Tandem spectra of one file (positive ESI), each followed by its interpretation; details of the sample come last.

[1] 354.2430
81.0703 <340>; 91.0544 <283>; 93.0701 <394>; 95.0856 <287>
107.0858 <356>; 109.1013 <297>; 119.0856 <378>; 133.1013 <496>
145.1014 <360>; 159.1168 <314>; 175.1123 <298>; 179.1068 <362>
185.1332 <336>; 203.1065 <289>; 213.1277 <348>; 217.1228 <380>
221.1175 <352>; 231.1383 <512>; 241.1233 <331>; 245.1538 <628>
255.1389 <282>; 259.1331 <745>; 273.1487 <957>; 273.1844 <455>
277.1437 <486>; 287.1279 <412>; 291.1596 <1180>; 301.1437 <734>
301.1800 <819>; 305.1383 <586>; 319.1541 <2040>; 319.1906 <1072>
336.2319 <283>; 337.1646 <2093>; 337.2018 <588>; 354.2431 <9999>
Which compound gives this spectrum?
Losses from the precursor: H2O to 336.2319. Small ions: 159.1168 C12H15+, 145.1014 C11H13+, 133.1013 C10H13+, 119.0856 C9H11+, 109.1013 C8H13+, 107.0858 C8H11+, 95.0856 C7H11+, 93.0701 C7H9+, 91.0544 C7H7+, 81.0703 C6H9+. No formula scored well. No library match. Retention 7.4 min.

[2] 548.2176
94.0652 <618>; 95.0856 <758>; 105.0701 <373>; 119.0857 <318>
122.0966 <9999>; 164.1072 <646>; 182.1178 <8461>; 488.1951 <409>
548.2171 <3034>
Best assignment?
Small ions: 164.1072 C10H14NO+, 122.0966 C8H12N+, 95.0856 C7H11+, 94.0652 C6H8N+. Tentative formulas, best first: C20H38NO16+ (score 0.31, explains 93%). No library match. Retention 7.4 min.

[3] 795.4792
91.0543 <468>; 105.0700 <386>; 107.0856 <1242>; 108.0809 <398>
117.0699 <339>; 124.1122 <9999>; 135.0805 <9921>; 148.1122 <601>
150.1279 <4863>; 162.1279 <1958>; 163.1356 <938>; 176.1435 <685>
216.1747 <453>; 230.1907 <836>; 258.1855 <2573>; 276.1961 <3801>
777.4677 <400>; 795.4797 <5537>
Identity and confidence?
Small ions: 162.1279 C11H16N+, 150.1279 C10H16N+, 148.1122 C10H14N+, 135.0805 C9H11O+, 124.1122 C8H14N+, 107.0856 C8H11+. No formula scored well. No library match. Retention 7.4 min.

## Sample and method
Source given for the study: Ocean Environmental Samples
MS platform: Q Exactive
Study design: Environmental ocean samples from a plumes and blooms study were profiled by untargeted LC-MS on a Q Exactive. Domoic acid and related standards are included as reference compounds.
Method: Q Exactive LC-MS
Data set: 220420 PlumesBlooms EnvMetabOrbi
Tags: Ocean
